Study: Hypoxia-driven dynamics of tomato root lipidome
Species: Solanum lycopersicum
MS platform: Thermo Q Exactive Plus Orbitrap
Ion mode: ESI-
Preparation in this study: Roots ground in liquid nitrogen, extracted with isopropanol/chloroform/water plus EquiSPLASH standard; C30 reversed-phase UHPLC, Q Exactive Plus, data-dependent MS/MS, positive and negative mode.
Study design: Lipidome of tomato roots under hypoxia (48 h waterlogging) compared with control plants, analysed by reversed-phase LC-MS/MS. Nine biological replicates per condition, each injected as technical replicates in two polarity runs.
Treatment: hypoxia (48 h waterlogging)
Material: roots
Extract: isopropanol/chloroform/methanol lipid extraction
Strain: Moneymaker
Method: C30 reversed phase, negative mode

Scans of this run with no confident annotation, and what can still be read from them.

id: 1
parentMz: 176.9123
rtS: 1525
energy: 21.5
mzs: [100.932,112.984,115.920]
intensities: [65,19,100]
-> Likely inorganic or metal-containing ion. Estimated probability 0.80.

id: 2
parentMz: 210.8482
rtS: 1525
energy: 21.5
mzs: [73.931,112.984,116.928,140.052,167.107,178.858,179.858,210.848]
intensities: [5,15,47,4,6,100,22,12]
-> Likely inorganic or metal-containing ion. Estimated probability 0.80. The spectrum may be mixed.

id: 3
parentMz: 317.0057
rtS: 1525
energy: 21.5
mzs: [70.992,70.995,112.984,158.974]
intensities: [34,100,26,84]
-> Likely inorganic or metal-containing ion. Estimated probability 0.80.
